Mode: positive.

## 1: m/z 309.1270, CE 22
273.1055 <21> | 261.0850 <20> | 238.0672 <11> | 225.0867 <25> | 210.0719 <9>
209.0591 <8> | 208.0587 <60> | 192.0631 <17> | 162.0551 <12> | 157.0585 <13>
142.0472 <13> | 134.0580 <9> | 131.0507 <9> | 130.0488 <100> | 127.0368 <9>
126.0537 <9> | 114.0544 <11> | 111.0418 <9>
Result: Tentatively NC(=O)CCC(NCC(=O)C(O)C(O)C(O)CO)C(=O)O or a related isomer (C11H20N2O8, [M+H]+). RT 7.9 min.
Ranked candidates for C11H20N2O8 [M+H]+: NC(=O)CCC(NCC(=O)C(O)C(O)C(O)CO)C(=O)O 0.41 | not listed 0.59
Annotated peaks: 114.0544 = C5H8NO2+ | 126.0537 = C6H8NO2+ | 130.0488 = C5H8NO3+ | 134.0580 = C8H8NO+ | 192.0631 = C10H10NO3+ | 208.0587 = C10H10NO4+ | 273.1055 = C11H17N2O6+

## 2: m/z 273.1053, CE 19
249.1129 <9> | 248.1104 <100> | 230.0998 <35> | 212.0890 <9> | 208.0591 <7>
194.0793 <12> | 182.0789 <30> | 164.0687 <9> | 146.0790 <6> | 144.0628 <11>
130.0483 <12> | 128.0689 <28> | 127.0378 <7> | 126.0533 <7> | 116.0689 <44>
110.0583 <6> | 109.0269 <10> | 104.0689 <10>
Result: Best ion formula, uncertain: C11H17N2O6+. Another ion of the same compound would help confirm this. RT 7.9 min.
Annotated peaks: 104.0689 = C4H10NO2+ | 109.0269 = C6H5O2+ | 110.0583 = C6H8NO+ | 116.0689 = C5H10NO2+ | 126.0533 = C6H8NO2+ | 127.0378 = C6H7O3+ | 128.0689 = C6H10NO2+ | 130.0483 = C5H8NO3+ | 146.0790 = C6H12NO3+ | 164.0687 = C9H10NO2+ | 182.0789 = C9H12NO3+ | 194.0793 = C10H12NO3+ | 208.0591 = C10H10NO4+ | 212.0890 = C10H14NO4+ | 230.0998 = C10H16NO5+

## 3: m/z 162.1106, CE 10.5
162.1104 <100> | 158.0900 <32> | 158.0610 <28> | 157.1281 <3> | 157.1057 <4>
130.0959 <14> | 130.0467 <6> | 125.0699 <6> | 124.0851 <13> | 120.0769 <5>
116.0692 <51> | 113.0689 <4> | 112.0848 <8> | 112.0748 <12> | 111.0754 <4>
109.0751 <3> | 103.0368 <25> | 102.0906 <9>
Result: Best ion formula, uncertain: C7H16NO3+. The call may need more than this one scan. RT 7.9 min.

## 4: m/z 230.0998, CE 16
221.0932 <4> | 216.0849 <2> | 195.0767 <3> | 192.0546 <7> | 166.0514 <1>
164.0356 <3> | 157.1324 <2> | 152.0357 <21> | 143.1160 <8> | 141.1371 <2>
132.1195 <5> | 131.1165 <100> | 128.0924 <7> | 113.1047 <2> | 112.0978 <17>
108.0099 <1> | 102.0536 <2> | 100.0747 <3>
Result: Best ion formula, uncertain: C10H16NO5+. Another ion of the same compound would help confirm this. Some main peaks are unassigned, so the spectrum may be mixed. RT 7.9 min.

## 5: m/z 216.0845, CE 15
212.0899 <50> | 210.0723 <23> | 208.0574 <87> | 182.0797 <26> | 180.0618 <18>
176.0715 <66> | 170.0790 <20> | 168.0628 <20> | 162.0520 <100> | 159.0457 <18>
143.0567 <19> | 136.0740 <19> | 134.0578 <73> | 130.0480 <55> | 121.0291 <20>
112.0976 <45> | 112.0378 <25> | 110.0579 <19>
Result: Best ion formula, uncertain: C9H14NO5+. This scan alone may not settle the call. RT 7.9 min.

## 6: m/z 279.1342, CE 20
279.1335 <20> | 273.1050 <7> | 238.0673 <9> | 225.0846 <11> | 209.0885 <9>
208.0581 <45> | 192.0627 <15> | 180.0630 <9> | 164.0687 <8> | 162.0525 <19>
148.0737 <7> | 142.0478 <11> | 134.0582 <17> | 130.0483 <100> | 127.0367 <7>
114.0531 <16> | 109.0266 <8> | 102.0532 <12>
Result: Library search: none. Formula: undetermined. By mass alone: 130.0483 C5H8NO3+, 114.0531 C5H8NO2+, 102.0532 C4H8NO2+. RT 8.0 min.

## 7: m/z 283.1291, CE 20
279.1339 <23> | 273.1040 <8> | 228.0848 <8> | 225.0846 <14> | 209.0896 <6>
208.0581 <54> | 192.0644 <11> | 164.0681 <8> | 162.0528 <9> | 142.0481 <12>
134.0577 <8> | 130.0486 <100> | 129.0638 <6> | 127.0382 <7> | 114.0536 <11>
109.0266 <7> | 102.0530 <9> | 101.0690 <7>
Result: Ion C10H23N2O5S+, likely [M+H]+ of C10H22N2O5S; structure open. This scan alone may not settle the call. RT 8.0 min.
Annotated peaks: 109.0266 = C6H5O2+ | 114.0536 = C5H8NO2+ | 127.0382 = C6H7O3+ | 130.0486 = C5H8NO3+ | 142.0481 = C6H8NO3+

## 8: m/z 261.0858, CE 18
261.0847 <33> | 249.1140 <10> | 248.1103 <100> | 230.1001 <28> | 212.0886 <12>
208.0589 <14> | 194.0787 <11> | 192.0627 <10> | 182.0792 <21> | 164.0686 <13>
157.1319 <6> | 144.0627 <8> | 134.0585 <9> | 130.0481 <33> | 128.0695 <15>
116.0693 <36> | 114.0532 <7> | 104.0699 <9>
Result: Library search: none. Formula: undetermined. By mass alone: 114.0532 C5H8NO2+, 104.0699 C4H10NO2+. RT 8.0 min.

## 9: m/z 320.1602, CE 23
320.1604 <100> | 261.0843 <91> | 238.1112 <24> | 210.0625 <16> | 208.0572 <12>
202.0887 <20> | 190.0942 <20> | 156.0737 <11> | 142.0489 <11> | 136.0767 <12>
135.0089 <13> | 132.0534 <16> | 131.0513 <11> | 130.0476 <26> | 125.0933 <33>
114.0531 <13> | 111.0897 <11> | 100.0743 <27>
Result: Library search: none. Formula: undetermined. By mass alone: 142.0489 C6H8NO3+, 114.0531 C5H8NO2+. RT 8.0 min.

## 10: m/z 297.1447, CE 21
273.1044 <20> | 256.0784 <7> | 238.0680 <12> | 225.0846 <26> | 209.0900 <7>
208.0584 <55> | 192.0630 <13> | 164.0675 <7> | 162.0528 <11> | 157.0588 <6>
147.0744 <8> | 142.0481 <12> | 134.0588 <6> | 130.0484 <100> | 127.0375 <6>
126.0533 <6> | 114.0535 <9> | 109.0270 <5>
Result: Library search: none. Formula: undetermined. By mass alone: 147.0744 C5H11N2O3+, 130.0484 C5H8NO3+, 114.0535 C5H8NO2+. RT 8.1 min.

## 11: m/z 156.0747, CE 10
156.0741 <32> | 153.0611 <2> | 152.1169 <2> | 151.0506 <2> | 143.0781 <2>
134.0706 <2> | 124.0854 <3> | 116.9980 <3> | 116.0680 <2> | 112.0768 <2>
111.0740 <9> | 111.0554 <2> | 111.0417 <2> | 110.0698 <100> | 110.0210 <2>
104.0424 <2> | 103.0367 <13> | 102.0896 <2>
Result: [M+H]+ of C6H9N3O2, probably histidine, NC(Cc1c[nH]cn1)C(=O)O. RT 8.1 min.
Ranked candidates for C6H9N3O2 [M+H]+: histidine, NC(Cc1c[nH]cn1)C(=O)O 0.79 | not listed 0.21
Annotated peaks: 110.0698 = C5H8N3+ histidine immonium | 156.0741 = C6H10N3O2+ (precursor)

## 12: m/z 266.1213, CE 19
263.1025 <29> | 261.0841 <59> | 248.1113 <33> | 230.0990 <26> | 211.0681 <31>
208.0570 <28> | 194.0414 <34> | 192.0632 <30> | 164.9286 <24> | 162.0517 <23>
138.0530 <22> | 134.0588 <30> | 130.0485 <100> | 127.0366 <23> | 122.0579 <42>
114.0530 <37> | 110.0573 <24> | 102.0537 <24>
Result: Best ion formula, uncertain: C10H20NO7+. RT 8.2 min.
Annotated peaks: 102.0537 = C4H8NO2+ | 114.0530 = C5H8NO2+ | 130.0485 = C5H8NO3+ | 134.0588 = C8H8NO+ | 138.0530 = C7H8NO2+ | 248.1113 = C10H18NO6+

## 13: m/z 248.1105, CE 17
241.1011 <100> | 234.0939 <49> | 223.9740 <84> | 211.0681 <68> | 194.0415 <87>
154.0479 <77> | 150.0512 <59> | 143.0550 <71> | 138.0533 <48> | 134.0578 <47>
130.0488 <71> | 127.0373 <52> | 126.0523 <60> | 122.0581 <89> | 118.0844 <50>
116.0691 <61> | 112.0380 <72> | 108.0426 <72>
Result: Best ion formula, uncertain: C10H18NO6+. Another ion of the same compound would help confirm this. RT 8.2 min.

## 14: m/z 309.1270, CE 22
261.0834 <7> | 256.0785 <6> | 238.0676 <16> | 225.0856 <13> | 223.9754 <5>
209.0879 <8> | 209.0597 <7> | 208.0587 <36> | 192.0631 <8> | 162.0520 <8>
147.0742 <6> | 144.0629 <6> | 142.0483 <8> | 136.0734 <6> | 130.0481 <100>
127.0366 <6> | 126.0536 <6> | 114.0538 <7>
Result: Tentatively NC(=O)CCC(NCC(=O)C(O)C(O)C(O)CO)C(=O)O or a related isomer (C11H20N2O8, [M+H]+). RT 8.3 min.
Ranked candidates for C11H20N2O8 [M+H]+: NC(=O)CCC(NCC(=O)C(O)C(O)C(O)CO)C(=O)O 0.41 | not listed 0.59
Annotated peaks: 114.0538 = C5H8NO2+ | 126.0536 = C6H8NO2+ | 130.0481 = C5H8NO3+ | 142.0483 = C6H8NO3+ | 192.0631 = C10H10NO3+ | 208.0587 = C10H10NO4+ | 225.0856 = C10H13N2O4+ | 256.0785 = C11H14NO6+

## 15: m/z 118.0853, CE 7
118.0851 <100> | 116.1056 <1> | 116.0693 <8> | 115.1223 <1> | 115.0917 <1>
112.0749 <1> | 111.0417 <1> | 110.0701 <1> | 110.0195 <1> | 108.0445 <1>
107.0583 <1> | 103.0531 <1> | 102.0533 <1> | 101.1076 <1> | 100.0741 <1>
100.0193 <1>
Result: Composition C5H12NO2+; not identified further. RT 8.3 min.

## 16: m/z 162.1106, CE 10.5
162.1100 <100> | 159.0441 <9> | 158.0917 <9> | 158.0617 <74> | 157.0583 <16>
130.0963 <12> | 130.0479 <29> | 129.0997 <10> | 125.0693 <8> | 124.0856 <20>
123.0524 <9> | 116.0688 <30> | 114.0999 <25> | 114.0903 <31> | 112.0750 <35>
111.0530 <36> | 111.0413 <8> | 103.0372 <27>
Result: Best ion formula, uncertain: C7H16NO3+. The call may need more than this one scan. RT 8.4 min.

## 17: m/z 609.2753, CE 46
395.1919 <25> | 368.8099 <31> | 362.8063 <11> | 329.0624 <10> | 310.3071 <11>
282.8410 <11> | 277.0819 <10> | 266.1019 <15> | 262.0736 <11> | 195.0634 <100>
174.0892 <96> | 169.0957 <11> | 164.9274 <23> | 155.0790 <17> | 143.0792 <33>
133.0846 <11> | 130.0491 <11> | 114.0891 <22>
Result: [M+H]+ of C33H40N2O9; best candidate, uncertain: Reserpine, COC(=O)C1C2CC3c4[nH]c5cc(OC)ccc5c4CCN3CC2CC(OC(=O)c2cc(OC)c(OC)c(OC)c2)C1OC. RT 8.5 min.
Ranked candidates for C33H40N2O9 [M+H]+: Reserpine, COC(=O)C1C2CC3c4[nH]c5cc(OC)ccc5c4CCN3CC2CC(OC(=O)c2cc(OC)c(OC)c(OC)c2)C1OC 0.60 | Methoserpidine, COC(=O)C1C2CC3c4[nH]c5ccc(OC)cc5c4CCN3CC2CC(OC(=O)c2cc(OC)c(OC)c(OC)c2)C1OC 0.12 | not listed 0.28
Annotated peaks: 130.0491 = C5H8NO3+ | 169.0957 = C8H13N2O2+ | 174.0892 = C11H12NO+ | 195.0634 = C10H11O4+ | 266.1019 = C16H14N2O2+• | 329.0624 = C17H13O7+ | 395.1919 = C23H27N2O4+

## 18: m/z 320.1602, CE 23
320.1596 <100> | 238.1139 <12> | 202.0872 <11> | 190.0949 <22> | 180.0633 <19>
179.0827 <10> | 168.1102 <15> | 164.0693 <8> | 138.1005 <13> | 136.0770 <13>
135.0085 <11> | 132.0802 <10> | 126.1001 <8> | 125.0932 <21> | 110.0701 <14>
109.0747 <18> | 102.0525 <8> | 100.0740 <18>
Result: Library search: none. Formula: undetermined. By mass alone: 138.1005 C7H12N3+, 132.0802 C9H10N+, 110.0701 C5H8N3+, 109.0747 C6H9N2+. Possible markers: 110.0701 (histidine immonium). RT 8.6 min.

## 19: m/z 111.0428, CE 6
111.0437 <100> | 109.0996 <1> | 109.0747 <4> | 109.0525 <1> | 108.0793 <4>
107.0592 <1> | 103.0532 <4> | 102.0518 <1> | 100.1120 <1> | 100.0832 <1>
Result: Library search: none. Formula: undetermined. RT 8.6 min.

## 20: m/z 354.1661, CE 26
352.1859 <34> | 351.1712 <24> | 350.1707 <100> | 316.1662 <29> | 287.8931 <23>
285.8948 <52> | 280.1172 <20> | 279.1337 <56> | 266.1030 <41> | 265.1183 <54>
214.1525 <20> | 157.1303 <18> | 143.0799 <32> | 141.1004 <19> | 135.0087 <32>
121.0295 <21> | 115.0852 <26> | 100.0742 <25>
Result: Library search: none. Formula: undetermined. Mass differences fit C2H5NO2 to 279.1337. By mass alone: 143.0799 C6H11N2O2+, 115.0852 C5H11N2O+. RT 8.6 min.

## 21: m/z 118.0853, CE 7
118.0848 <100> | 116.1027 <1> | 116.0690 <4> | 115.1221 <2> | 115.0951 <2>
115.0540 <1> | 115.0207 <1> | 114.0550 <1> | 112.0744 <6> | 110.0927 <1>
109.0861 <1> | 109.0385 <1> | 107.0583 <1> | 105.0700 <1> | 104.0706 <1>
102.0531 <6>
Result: Composition C5H12NO2+; not identified further. This scan alone may not settle the call. RT 8.7 min.

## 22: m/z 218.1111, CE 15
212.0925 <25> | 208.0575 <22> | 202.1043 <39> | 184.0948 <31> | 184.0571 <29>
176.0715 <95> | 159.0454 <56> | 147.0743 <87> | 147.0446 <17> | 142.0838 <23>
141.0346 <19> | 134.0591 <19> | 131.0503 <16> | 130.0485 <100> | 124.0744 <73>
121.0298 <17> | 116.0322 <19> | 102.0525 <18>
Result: Composition C8H16N3O4+; not identified further. This scan alone may not settle the call. RT 8.7 min.

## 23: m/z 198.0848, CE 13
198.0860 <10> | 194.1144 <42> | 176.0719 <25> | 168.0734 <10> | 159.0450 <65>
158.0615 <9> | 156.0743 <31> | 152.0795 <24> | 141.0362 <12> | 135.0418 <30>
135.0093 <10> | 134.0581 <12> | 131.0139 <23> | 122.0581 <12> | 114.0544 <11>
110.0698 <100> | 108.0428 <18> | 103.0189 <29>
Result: Ion C8H12N3O3+, likely [M+H]+ of C8H11N3O3; structure open. RT 8.7 min.

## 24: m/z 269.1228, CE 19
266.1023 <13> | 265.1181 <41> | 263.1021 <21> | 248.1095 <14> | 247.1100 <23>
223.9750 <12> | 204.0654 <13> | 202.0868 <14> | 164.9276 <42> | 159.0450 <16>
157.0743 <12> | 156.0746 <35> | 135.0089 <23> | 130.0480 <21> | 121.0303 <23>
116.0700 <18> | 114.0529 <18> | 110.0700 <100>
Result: Tentatively N-Acetyl-L-carnosine, CC(=O)NCCC(=O)NC(Cc1cnc[nH]1)C(=O)O or a related isomer (C11H16N4O4, [M+H]+). RT 8.7 min.

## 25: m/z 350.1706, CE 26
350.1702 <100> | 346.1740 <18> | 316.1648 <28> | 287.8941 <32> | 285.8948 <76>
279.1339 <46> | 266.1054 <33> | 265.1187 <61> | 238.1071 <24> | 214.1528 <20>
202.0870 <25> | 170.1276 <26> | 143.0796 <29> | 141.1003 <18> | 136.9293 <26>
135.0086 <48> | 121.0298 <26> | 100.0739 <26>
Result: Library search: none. Formula: undetermined. By mass alone: 143.0796 C6H11N2O2+. RT 8.8 min.

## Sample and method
Organism or sample type: Homo sapiens
Acquired on: Agilent 6550 QTOF
Method: HILIC positive mode
Material: follicular fluid
This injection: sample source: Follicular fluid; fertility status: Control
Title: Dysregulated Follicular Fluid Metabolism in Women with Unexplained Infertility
